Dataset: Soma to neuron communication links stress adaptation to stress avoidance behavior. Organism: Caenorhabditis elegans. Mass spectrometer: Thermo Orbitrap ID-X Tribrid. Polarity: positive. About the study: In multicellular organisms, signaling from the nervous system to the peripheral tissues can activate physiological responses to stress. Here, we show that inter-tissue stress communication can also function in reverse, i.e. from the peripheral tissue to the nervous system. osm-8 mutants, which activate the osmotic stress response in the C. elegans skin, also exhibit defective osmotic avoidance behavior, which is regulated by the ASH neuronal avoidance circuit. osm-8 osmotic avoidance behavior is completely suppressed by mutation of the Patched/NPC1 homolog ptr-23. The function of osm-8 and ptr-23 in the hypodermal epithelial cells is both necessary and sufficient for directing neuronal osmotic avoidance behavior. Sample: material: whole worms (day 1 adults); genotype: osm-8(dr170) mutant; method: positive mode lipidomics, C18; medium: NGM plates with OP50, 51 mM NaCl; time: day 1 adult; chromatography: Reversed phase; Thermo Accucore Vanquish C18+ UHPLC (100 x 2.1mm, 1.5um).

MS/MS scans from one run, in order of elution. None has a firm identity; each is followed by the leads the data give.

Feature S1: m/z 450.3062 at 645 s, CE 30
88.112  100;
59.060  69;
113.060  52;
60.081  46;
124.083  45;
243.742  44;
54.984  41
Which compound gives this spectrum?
Best ion formula, uncertain: C22H44NO8+. This ion alone may not settle the call. Much of the strong signal is not assigned to this ion. The spectrum may be mixed.

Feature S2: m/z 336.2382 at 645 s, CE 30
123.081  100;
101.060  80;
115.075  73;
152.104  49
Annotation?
Best ion formula, uncertain: C16H34NO6+. This ion alone may not settle the call. The spectrum may be mixed.
Peak assignments: m/z 123.081 C8H11O+; m/z 115.075 C6H11O2+; m/z 101.060 C5H9O2+

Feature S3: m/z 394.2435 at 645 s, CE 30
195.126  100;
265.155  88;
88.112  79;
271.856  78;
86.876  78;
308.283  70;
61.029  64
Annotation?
Best ion formula, uncertain: C18H36NO8+. This ion alone may not settle the call. Much of the strong signal is not assigned to this ion. The spectrum may be mixed.

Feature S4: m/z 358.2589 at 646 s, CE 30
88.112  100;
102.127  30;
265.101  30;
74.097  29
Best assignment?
Best ion formula, uncertain: C19H36NO5+. The spectrum may be mixed.
Peak assignments: m/z 102.127 C6H16N+; m/z 88.112 C5H14N+; m/z 74.097 C4H12N+

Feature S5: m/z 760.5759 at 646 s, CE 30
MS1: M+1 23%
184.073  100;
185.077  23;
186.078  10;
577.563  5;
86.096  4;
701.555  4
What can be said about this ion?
Likely the lipid PC 34:2 (C42H80NO8P, [M+H]+). The selected precursor is its M+2 isotope peak.

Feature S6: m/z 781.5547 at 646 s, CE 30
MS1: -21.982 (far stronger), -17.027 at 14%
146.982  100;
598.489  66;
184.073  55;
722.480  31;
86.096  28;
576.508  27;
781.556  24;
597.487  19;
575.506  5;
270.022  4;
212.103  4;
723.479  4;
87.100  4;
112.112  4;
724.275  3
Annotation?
Best ion formula, uncertain: C44H79NO8P+. The selected precursor is its M+1 isotope peak.

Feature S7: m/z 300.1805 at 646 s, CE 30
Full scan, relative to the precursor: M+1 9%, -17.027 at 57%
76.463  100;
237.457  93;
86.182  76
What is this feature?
Best ion formula, uncertain: C15H26NO5+. This ion alone may not settle the call. Much of the strong signal is not assigned to this ion.

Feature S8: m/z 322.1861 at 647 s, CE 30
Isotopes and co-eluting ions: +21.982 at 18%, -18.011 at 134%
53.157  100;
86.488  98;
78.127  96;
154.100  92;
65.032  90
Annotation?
The ion is C14H28NO7+. This scan alone may not settle the call. Much of the strong signal is not assigned to this ion.

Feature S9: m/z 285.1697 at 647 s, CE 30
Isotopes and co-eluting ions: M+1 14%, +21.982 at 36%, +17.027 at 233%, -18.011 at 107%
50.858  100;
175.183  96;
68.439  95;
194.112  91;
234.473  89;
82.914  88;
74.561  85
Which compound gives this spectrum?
Best ion formula, uncertain: C15H25O5+. This ion alone may not settle the call. Much of the strong signal is not assigned to this ion.

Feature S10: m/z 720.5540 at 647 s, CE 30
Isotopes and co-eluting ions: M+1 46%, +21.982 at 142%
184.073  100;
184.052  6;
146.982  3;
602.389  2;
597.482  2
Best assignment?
Tentatively the lipid PC 31:0 (C39H78NO8P, [M+H]+).
Peak assignments: m/z 184.073 C5H15NO4P+

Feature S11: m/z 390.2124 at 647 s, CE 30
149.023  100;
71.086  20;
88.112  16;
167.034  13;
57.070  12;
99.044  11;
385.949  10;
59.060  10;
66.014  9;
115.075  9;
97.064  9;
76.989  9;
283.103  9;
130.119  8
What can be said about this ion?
By mass alone: 115.075 C6H11O2+, 99.044 C5H7O2+, 97.064 C6H9O+, 88.112 C5H14N+, 71.086 C5H11+, 59.060 C2H7N2+, 57.070 C4H9+. No formula scored well. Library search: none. The spectrum may be mixed.

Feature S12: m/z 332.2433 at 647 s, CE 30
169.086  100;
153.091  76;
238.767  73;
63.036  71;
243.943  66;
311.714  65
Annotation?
Best ion formula, uncertain: C17H34NO5+. This scan alone may not settle the call. Much of the strong signal is not assigned to this ion. The spectrum may be mixed.

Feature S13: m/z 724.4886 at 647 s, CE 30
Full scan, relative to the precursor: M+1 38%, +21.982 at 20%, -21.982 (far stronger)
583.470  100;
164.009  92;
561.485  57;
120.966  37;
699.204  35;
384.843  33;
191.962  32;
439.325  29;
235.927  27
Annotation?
Best ion formula, uncertain: C38H72NNaO8P+.
Peak assignments: m/z 561.485 C34H66NaO4+; m/z 164.009 C2H8NNaO4P+

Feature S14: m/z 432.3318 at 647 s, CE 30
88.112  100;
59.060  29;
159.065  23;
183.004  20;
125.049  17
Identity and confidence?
By mass alone: 88.112 C5H14N+, 59.060 C2H7N2+. No formula scored well. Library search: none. The spectrum may be mixed.

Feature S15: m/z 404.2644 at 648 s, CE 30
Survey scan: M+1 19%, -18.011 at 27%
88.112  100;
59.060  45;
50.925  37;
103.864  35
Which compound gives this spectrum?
Best ion formula, uncertain: C20H38NO7+. This scan alone may not settle the call. Much of the strong signal is not assigned to this ion.

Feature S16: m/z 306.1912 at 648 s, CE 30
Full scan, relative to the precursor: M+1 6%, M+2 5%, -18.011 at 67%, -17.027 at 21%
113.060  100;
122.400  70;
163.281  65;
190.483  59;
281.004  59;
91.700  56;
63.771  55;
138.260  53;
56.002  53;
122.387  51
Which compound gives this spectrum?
The ion is C14H28NO6+. This ion alone may not settle the call. Much of the strong signal is not assigned to this ion.
